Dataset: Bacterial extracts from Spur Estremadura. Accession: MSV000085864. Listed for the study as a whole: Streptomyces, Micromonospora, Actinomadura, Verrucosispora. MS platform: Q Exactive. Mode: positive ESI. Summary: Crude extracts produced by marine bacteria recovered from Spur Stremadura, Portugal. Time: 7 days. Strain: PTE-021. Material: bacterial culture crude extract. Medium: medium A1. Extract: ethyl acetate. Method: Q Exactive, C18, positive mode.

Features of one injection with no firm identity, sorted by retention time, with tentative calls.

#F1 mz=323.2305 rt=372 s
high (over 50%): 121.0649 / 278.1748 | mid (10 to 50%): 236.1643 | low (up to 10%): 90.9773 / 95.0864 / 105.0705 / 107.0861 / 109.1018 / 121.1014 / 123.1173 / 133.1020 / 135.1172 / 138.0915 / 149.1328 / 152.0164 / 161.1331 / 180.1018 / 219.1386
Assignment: By mass alone: 121.0649 C8H9O+. No confident formula. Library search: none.

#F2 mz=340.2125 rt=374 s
high (over 50%): 111.0443 [C6H7O2+] | mid (10 to 50%): 83.0497 [C5H7O+] / 149.0236 [C8H5O3+] / 149.0959 [C10H13O+] / 155.1431 [C10H19O+] / 158.0600 [C10H8NO+] / 167.1066 [C10H15O2+] / 167.9935 / 173.1535 [C10H21O2+] | low (up to 10%): 81.0704 [C6H9+] / 95.0858 [C7H11+] / 105.0701 [C8H9+] / 121.1012 [C9H13+] / 137.1322 [C10H17+] / 259.1339 [C16H19O3+] / 276.0146 / 277.1437 [C16H21O4+] / 294.0258
Assignment: Ion formula probably C18H30NO5+.

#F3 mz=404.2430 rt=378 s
high (over 50%): 203.1064 [C13H15O2+] / 207.0649 [C11H11O4+] | mid (10 to 50%): 163.0388 [C9H7O3+] / 221.1169 [C13H17O3+] / 283.2623 | low (up to 10%): 81.0705 / 89.0602 / 95.0860 / 105.0337 / 111.0443 / 160.0755 / 172.0879 / 188.0833 / 191.1066 / 265.1069 / 285.2687 / 331.1286 / 359.2050
Assignment: Ion formula probably C23H34NO5+.

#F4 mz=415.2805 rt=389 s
high (over 50%): 415.2812 [C24H40NaO4+ (precursor)] | mid (10 to 50%): 119.0856 [C9H11+] / 132.1020 / 310.2818 | low (up to 10%): 81.0704 [C6H9+] / 95.0859 [C7H11+] / 105.0701 [C8H9+] / 107.0858 [C8H11+] / 114.0917 / 121.1013 [C9H13+] / 133.0647 [C9H9O+] / 133.1058 / 135.1168 [C10H15+] / 240.1585 / 309.2793 [C20H37O2+] / 317.2846 [C22H37O+] / 335.2943 [C22H39O2+] / 397.3089
Assignment: Ion formula C24H40NaO4+; adduct and structure open. Class: Steroids and steroid derivatives. Another ion of the same compound would help confirm this.

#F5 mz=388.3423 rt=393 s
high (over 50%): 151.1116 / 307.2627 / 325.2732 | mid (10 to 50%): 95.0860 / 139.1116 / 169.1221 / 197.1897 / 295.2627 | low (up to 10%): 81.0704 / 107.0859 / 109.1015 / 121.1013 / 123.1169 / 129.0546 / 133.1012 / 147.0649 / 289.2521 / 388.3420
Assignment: Ranked ion formulas (unconfirmed): C22H46NO4+ 0.86. If C22H46NO4+: main product ions: 325.2732 C20H37O3+, 307.2627 C20H35O2+, 295.2627 C19H35O2+, 289.2521 C20H33O+, 197.1897 C13H25O+, 169.1221 C10H17O2+, 151.1116 C10H15O+, 147.0649 C6H11O4+, 139.1116 C9H15O+, 133.1012 C10H13+, 129.0546 C6H9O3+, 123.1169 C9H15+, 121.1013 C9H13+, 109.1015 C8H13+, 107.0859 C8H11+, 95.0860 C7H11+, 81.0704 C6H9+. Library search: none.

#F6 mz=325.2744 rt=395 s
high (over 50%): 307.2262 | mid (10 to 50%): 81.0704 [C6H9+] / 95.0859 [C7H11+] / 99.0808 [C6H11O+] / 107.0858 [C8H11+] / 109.0650 [C7H9O+] / 109.1015 [C8H13+] / 121.1014 [C9H13+] / 139.1116 [C9H15O+] / 151.1117 [C10H15O+] / 165.1273 [C11H17O+] / 181.1585 [C12H21O+] / 261.2210 [C18H29O+] / 289.2160 / 307.2626 [C20H35O2+] | low (up to 10%): 93.0703 [C7H9+] / 123.1170 [C9H15+] / 133.1012 [C10H13+]
Assignment: Ion formula probably C20H37O3+.

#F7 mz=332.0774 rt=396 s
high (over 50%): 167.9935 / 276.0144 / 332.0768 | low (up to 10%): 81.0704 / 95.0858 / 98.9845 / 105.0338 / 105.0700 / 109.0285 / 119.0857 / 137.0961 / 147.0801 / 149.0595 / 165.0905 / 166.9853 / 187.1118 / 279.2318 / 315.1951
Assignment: Losses from the precursor: C4H8 to 276.0144. Ranked ion formulas (unconfirmed): C16H14NO7+ 0.47; C17H18NO2S2+ 0.21; C11H19NNaO7S+ 0.19. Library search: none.

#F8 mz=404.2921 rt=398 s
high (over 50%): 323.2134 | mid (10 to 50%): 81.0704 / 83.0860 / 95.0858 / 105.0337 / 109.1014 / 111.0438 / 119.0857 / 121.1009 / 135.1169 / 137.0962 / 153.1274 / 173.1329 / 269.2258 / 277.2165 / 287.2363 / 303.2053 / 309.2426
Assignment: By mass alone: 173.1329 C13H17+, 153.1274 C10H17O+, 137.0962 C9H13O+, 135.1169 C10H15+, 121.1009 C9H13+, 119.0857 C9H11+, 109.1014 C8H13+, 95.0858 C7H11+, 83.0860 C6H11+, 81.0704 C6H9+. Ranked ion formulas (unconfirmed): C21H43NO4P+ 0.24. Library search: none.

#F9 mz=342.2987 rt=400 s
high (over 50%): 87.0446 [C4H7O2+] / 119.0857 [C9H11+] / 147.0803 [C10H11O+] | mid (10 to 50%): 95.0862 [C7H11+] / 105.0701 [C8H9+] / 109.1013 [C8H13+] / 123.1168 [C9H15+] / 129.0699 [C10H9+] / 151.1480 [C11H19+] / 223.0747 / 251.0698 / 279.2306 / 297.2383 | low (up to 10%): 81.0704 [C6H9+] / 105.0339 [C7H5O+] / 144.0445 / 146.0811 / 342.3024 [C20H40NO3+ (precursor)]
Assignment: Ion C20H40NO3+, likely [M+NH4]+ of C20H36O3; structure open. This scan alone may not settle the call.

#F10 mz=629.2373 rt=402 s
high (over 50%): 629.2355 [C36H37O10+ (precursor)] | mid (10 to 50%): 105.0338 [C7H5O+] / 221.1169 [C13H17O3+] | low (up to 10%): 77.0394 [C6H5+] / 81.0705 [C6H9+] / 89.0605 / 99.0809 [C6H11O+] / 100.0766 / 123.0441 [C7H7O2+] / 149.0236 [C8H5O3+] / 163.0393 [C9H7O3+] / 261.1107 / 274.7951 / 314.9612 / 325.1437 [C20H21O4+] / 365.1383 [C22H21O5+] / 409.1270 [C23H21O7+]
Assignment: Tentatively Diethylene glycol dibenzoate, O=C(OCCOCCOC(=O)c1ccccc1)c1ccccc1 (C18H18O5, [2M+H]+). Another ion of the same compound would help confirm this.

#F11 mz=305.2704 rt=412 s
high (over 50%): 89.0602 | mid (10 to 50%): 85.1016 [C6H13+] / 133.0859 / 151.0964 [C6H15O4+] | low (up to 10%): 81.0704 [C6H9+] / 93.0702 / 95.0859 [C7H11+] / 107.0704 [C4H11O3+] / 107.0857 [C8H11+] / 109.1013 [C8H13+] / 121.0763 / 121.1015 / 123.1171 [C9H15+] / 133.1016 / 139.1121 [C9H15O+] / 213.1644 / 229.1947 / 287.2352
Assignment: [M+H]+ of C17H36O4; a weak lead is 2-[2-(2-undecoxyethoxy)ethoxy]ethanol, CCCCCCCCCCCOCCOCCOCCO or something close to it. Class: Organooxygen compounds.
Chance of each structure for C17H36O4 [M+H]+: 2-[2-(2-undecoxyethoxy)ethoxy]ethanol, CCCCCCCCCCCOCCOCCOCCO, p=0.68; 2-[2-[2-(8-methyldecoxy)ethoxy]ethoxy]ethanol, CCC(C)CCCCCCCOCCOCCOCCO, p=0.03; other, p=0.29

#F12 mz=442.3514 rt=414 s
high (over 50%): 160.0967 [C7H14NO3+] / 309.2786 [C20H37O2+] / 442.3527 [C25H48NO5+ (precursor)] | mid (10 to 50%): 89.0603 / 100.0761 [C5H10NO+] / 116.0708 [C5H10NO2+] / 178.1071 [C7H16NO4+] / 271.1530 [C14H23O5+] | low (up to 10%): 81.0704 [C6H9+] / 83.0860 [C6H11+] / 95.0860 [C7H11+] / 97.1015 [C7H13+] / 105.0703 [C8H9+] / 109.1015 [C8H13+] / 128.0706 [C6H10NO2+] / 133.0860 / 177.1124 / 397.3490
Assignment: Ion C25H48NO5+, likely [M+H]+ of C25H47NO5; structure open.

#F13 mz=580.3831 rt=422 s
high (over 50%): 149.0233 [C8H5O3+] / 223.0599 [C11H11O5+] | mid (10 to 50%): 81.0702 [C6H9+] / 83.0860 [C6H11+] / 85.1017 [C6H13+] / 93.0550 [C3H9O3+] / 95.0858 [C7H11+] / 97.1015 [C7H13+] / 109.1014 [C8H13+] / 133.1011 [C10H13+] / 207.0647 [C11H11O4+] / 245.2252 / 263.2367 [C18H31O+] / 321.2785 [C21H37O2+] | low (up to 10%): 75.0445 [C3H7O2+] / 121.1015 [C9H13+] / 123.1168 [C9H15+] / 305.0291
Assignment: Ion C32H54NO8+, likely [M+NH4]+ of C32H50O8; structure open.

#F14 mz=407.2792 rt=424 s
high (over 50%): 149.0232 [C8H5O3+] | mid (10 to 50%): 121.0649 [C8H9O+] / 362.2682 / 407.2762 [C24H39O5+ (precursor)] | low (up to 10%): 85.1015 / 87.0445 [C4H7O2+] / 109.1016 / 111.1170 [C8H15+] / 113.0961 / 129.1272 / 138.0914 / 167.0337 [C8H7O4+] / 229.1590 / 281.1725 / 295.1512 / 320.2588
Assignment: Ion C24H39O5+, likely [M+H]+ of C24H38O5; structure open.
Chance of each structure for C24H38O5 [M+H]+: CCCCC(CC)COC(=O)c1ccccc1C(=O)OCC(CC)CC(O)CC, p=0.05; CCCCCCCCOC(=O)c1ccccc1C(=O)OCCCCCCCCO (in silico), p=0.05; other, p=0.90

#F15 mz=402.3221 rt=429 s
high (over 50%): 127.1118 [C8H15O+] | mid (10 to 50%): 101.0601 [C5H9O2+] / 111.0443 [C6H7O2+] / 129.0546 [C6H9O3+] / 147.0651 [C6H11O4+] / 339.3445 | low (up to 10%): 83.0497 / 83.0860 / 85.0653 / 87.0446 / 95.0859 / 109.1014 [C8H13+] / 117.0701 / 121.0648 / 145.1224 / 259.1895 / 322.3182 / 338.3418
Assignment: Ion C22H44NO5+, likely [M+NH4]+ of C22H40O5; structure open.

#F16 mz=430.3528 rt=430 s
high (over 50%): 105.0701 [C8H9+] / 385.3500 | mid (10 to 50%): 81.0705 [C6H9+] / 83.0860 [C6H11+] / 86.0971 [C5H12N+] / 87.0446 [C4H7O2+] / 95.0859 [C7H11+] / 97.1019 [C7H13+] / 109.1017 [C8H13+] / 111.1174 [C8H15+] / 121.1022 [C9H13+] / 123.1170 [C9H15+] / 127.1117 [C8H15O+] / 129.0548 [C6H9O3+] / 147.0653 [C6H11O4+] / 215.1435 [C15H19O+] / 302.1444 / 331.2212
Assignment: Ion formula probably C24H48NO5+. Another ion of the same compound would help confirm this.

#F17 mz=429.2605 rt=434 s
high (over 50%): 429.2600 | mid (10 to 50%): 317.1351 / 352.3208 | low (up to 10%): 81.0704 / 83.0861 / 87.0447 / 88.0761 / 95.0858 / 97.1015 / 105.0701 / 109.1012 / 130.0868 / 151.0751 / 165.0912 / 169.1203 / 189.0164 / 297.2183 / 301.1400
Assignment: Losses from the precursor: C5H8O4 to 297.2183. By mass alone: 130.0868 C6H12NO2+, 109.1012 C8H13+, 105.0701 C8H9+, 97.1015 C7H13+, 95.0858 C7H11+, 88.0761 C4H10NO+, 87.0447 C4H7O2+, 83.0861 C6H11+, 81.0704 C6H9+. No confident formula. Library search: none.

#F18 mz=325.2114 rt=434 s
high (over 50%): 325.2114 [C17H29N2O4+ (precursor)] | mid (10 to 50%): 138.1275 [C9H16N+] / 223.1439 [C12H19N2O2+] / 293.1859 [C16H25N2O3+] / 295.2018 [C16H27N2O3+] | low (up to 10%): 83.0859 [C6H11+] / 84.0814 [C5H10N+] / 95.0859 [C7H11+] / 109.1015 [C8H13+] / 114.0916 [C6H12NO+] / 123.1167 [C9H15+] / 144.1016 [C7H14NO2+] / 182.1178 [C10H16NO2+] / 193.1333 [C11H17N2O+] / 209.1281 [C11H17N2O2+] / 263.1746 [C15H23N2O2+] / 267.2586 / 284.2863
Assignment: Ion formula probably C17H29N2O4+.

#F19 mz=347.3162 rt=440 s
high (over 50%): 89.0602 | mid (10 to 50%): 85.1017 [C6H13+] / 105.0703 [C8H9+] / 133.0858 / 151.0965 [C6H15O4+] | low (up to 10%): 80.9347 / 80.9484 / 83.0860 / 97.1016 / 98.9845 / 107.0705 [C4H11O3+] / 109.1016 / 111.1180 / 129.0706 / 149.1074 / 304.9211 / 304.9844 / 305.0121
Assignment: [M+H]+ of C20H42O4; probably 2-[2-(2-tetradecoxyethoxy)ethoxy]ethanol, CCCCCCCCCCCCCCOCCOCCOCCO or a near isomer. Class: Organooxygen compounds.
Chance of each structure for C20H42O4 [M+H]+: 2-[2-(2-tetradecoxyethoxy)ethoxy]ethanol, CCCCCCCCCCCCCCOCCOCCOCCO, p=0.71; other, p=0.29

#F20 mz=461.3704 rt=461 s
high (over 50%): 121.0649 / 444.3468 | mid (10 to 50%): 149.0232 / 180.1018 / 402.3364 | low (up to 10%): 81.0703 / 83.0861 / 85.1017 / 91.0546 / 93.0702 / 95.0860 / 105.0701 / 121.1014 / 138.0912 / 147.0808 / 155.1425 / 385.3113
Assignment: By mass alone: 138.0912 C8H12NO+, 121.0649 C8H9O+, 85.1017 C6H13+. Ranked ion formulas (unconfirmed): C26H50N2NaO3+ 0.41. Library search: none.

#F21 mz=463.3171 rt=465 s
high (over 50%): 463.3177 [C24H48O6P+ (precursor)] | mid (10 to 50%): 89.0602 / 133.0859 | low (up to 10%): 83.0861 [C6H11+] / 85.1017 [C6H13+] / 90.9769 / 97.1017 [C7H13+] / 111.1172 [C8H15+] / 121.0651 [C8H9O+] / 122.0686 / 149.0232 [C8H5O3+] / 158.9641 / 177.1130 / 200.9532 / 239.1485 / 404.3422 / 418.3301 / 446.3535
Assignment: Ion formula probably C24H48O6P+.

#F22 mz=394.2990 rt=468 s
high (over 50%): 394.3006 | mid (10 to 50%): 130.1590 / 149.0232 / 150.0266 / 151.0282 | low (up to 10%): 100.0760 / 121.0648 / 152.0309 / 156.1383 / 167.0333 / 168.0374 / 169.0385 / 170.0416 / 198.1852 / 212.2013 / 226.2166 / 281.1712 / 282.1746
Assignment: By mass alone: 156.1383 C9H18NO+, 130.1590 C8H20N+, 100.0760 C5H10NO+. No confident formula. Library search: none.

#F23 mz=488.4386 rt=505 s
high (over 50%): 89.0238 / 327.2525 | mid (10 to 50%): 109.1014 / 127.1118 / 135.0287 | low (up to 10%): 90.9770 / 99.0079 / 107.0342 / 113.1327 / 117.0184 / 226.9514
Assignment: By mass alone: 127.1118 C8H15O+, 109.1014 C8H13+, 89.0238 C3H5O3+. No confident formula. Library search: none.

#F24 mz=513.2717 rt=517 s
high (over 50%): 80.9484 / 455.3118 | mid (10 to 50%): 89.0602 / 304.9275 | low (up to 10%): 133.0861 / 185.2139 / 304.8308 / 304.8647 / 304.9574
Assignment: By mass alone: 133.0861 C6H13O3+, 89.0602 C4H9O2+. No confident formula. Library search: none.

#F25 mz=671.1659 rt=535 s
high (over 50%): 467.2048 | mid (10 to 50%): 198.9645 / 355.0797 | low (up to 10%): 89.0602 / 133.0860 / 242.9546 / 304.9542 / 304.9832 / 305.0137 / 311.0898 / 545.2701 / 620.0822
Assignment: Ranked ion formulas (unconfirmed): C29H37O14P2+ 0.12. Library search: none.

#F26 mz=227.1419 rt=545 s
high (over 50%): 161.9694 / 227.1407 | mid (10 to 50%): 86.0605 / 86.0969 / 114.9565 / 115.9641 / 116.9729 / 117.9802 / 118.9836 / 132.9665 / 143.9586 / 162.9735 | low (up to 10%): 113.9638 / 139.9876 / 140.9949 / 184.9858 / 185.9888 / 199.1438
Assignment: No confident formula. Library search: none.
